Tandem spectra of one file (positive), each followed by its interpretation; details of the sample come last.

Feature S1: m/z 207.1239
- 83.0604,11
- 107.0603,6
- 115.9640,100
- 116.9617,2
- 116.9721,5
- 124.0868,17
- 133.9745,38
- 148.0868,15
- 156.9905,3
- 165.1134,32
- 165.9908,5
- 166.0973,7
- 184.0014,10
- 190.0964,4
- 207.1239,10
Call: Composition C10H15N4O+; not identified further. This scan alone may not settle the call. Some main peaks are unassigned, so the spectrum may be mixed. RT = 11.8 min

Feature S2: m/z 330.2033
- 83.0603,12 C4H7N2+
- 124.0868,100 C6H10N3+
- 125.0711,3
- 148.0865,15 C8H10N3+
- 165.1133,91 C8H13N4+
- 166.0975,21 C8H12N3O+
- 166.1172,3
- 207.1239,99 C10H15N4O+
- 208.1271,8
- 230.1403,9 C12H16N5+
Call: Ion formula probably C16H24N7O+. Another ion of the same compound would help confirm this. RT = 11.8 min

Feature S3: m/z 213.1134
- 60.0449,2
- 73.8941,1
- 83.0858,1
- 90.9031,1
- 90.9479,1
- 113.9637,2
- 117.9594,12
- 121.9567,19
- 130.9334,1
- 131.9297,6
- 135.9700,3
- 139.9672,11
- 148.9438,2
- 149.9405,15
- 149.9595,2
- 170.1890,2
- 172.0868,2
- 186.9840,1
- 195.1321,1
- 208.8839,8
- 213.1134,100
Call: Reads as inorganic or metal-containing ion. RT = 11.8 min

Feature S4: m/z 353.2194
- 83.0606,2
- 124.0869,26 C6H10N3+
- 148.0867,19 C8H10N3+
- 230.1400,100 C12H16N5+
- 231.1441,7
- 254.1418,4
Call: Ion formula probably C18H25N8+. Another ion of the same compound would help confirm this. RT = 11.8 min

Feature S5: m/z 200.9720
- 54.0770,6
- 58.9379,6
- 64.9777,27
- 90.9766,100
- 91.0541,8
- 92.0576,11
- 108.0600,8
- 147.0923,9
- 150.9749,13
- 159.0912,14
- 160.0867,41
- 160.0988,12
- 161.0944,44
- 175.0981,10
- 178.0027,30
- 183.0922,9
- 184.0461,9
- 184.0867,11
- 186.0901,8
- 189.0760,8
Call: Reads as inorganic or metal-containing ion. This scan alone may not settle the call. RT = 11.8 min

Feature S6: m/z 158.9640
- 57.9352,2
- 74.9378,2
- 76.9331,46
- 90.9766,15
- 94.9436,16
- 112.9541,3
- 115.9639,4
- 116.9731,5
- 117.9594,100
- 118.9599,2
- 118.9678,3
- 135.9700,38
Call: Reads as inorganic or metal-containing ion. RT = 11.8 min

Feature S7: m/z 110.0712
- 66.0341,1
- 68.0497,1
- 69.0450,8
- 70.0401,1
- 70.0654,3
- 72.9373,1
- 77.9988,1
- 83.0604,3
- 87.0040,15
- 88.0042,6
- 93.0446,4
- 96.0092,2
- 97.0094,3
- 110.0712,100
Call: Composition C5H8N3+; not identified further. This scan alone may not settle the call. RT = 11.8 min

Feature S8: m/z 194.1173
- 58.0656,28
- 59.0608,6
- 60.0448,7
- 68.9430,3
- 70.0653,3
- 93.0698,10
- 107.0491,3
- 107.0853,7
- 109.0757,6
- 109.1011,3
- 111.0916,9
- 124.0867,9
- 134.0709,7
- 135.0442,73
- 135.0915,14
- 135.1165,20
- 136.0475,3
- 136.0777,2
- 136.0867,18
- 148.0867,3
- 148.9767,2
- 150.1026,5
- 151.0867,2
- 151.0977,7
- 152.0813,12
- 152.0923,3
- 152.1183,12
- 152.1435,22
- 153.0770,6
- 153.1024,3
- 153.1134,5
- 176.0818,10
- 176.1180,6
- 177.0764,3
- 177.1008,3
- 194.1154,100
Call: Neutral losses: C3H9N to 135.0442. Candidate ion formulas, none certain: C11H16NO2+ (38% of fragment height). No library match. RT = 11.8 min

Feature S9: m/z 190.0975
- 83.0603,1 C4H7N2+
- 91.9451,1
- 92.0851,1
- 107.0602,17 C6H7N2+ (loss of C4H5NO)
- 108.0438,2 C6H6NO+ (loss of C4H6N2)
- 108.0558,8 C5H6N3+ (loss of C5H6O)
- 108.9499,1
- 121.0756,2 C7H9N2+ (loss of C3H3NO)
- 135.0909,1 C8H11N2+ (loss of C2HNO)
- 147.0911,2 C9H11N2+ (loss of HNCO)
- 148.0868,27 C8H10N3+ (loss of C2H2O)
- 149.0700,8 C8H9N2O+ (loss of C2H3N)
- 149.0814,12
- 162.1017,4 C9H12N3+ (loss of CO)
- 172.0869,8 C10H10N3+ (loss of H2O)
- 173.0821,10
- 174.0774,2
- 190.0959,100 C10H12N3O+ (precursor)
Call: Likely formula C10H11N3O ([M+H]+, ion C10H12N3O+). RT = 11.7 min.
Structure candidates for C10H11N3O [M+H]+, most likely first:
  Cc1cc(C)n2c(=O)cc(C)nc2n1 (in silico) (10%)
  none of these (90%)

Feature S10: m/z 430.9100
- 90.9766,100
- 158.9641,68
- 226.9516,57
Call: Reads as inorganic or metal-containing ion. RT = 11.8 min

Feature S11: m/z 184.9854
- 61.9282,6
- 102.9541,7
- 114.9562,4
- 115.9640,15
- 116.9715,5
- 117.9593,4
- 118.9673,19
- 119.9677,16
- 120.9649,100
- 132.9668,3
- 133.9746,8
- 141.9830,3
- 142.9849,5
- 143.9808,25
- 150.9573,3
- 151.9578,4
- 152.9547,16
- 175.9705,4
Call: Reads as inorganic or metal-containing ion. RT = 11.8 min

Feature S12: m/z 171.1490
- 58.0655,7 C3H8N+
- 59.0608,17 C2H7N2+
- 60.0448,42 C2H6NO+
- 67.8816,6
- 69.0703,54 C5H9+
- 70.0654,33 C4H8N+
- 72.0446,35 C3H6NO+ (loss of C6H13N)
- 74.0604,10 C3H8NO+ (loss of C6H11N)
- 83.0858,10 C6H11+ (loss of C3H8N2O)
- 89.0709,50 C3H9N2O+ (loss of C6H10)
- 95.0858,11 C7H11+ (loss of C2H8N2O)
- 111.0552,8
- 111.0806,10 C7H11O+ (loss of C2H8N2)
- 111.0915,31 C6H11N2+ (loss of C3H8O)
- 111.1167,9 C8H15+ (loss of CH4N2O)
- 112.0757,9 C6H10NO+ (loss of C3H9N)
- 116.9715,12
- 128.0821,10
- 128.1433,93 C8H18N+ (loss of HNCO)
- 129.1021,36 C6H13N2O+ (loss of C3H6)
- 148.9771,100
- 149.0708,34
- 153.1021,11
- 171.1479,67 C9H19N2O+ (precursor)
Call: Likely formula C9H18N2O ([M+H]+, ion C9H19N2O+). RT = 11.8 min

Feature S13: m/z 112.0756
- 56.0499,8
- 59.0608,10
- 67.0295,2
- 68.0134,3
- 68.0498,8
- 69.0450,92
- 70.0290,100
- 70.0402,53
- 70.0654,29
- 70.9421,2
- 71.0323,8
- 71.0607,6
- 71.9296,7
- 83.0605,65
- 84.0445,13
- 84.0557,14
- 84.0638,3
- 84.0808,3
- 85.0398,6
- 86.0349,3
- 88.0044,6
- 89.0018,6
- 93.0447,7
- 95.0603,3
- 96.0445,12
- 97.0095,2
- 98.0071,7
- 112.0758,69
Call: Likely formula C6H9NO ([M+H]+, ion C6H10NO+). RT = 11.8 min

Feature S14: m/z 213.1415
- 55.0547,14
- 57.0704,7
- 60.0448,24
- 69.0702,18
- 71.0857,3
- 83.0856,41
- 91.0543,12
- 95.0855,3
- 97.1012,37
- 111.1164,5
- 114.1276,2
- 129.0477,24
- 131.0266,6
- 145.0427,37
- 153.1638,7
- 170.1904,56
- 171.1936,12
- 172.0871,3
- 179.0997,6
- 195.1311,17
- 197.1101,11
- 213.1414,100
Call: Neutral losses: H2O to 195.1311. Formula: undetermined. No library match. RT = 11.8 min

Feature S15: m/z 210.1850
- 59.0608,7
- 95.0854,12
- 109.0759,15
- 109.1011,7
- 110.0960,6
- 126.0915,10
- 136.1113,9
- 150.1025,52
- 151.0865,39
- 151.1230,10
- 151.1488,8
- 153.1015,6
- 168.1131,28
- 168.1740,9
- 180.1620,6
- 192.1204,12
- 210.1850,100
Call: Ion formula probably C13H24NO+. This scan alone may not settle the call. RT = 11.8 min

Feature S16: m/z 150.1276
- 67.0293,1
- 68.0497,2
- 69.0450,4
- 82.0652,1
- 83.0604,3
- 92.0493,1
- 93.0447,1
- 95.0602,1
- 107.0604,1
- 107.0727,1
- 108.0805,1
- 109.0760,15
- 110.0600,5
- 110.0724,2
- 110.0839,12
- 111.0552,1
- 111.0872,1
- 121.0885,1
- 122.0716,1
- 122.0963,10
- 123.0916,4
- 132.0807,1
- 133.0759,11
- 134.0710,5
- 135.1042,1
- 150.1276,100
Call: Composition C10H16N+; not identified further. RT = 11.8 min

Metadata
Acquired on: Q Exactive
Method: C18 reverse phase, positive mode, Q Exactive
Run type: blank
Dataset: ONR Primary - Stool
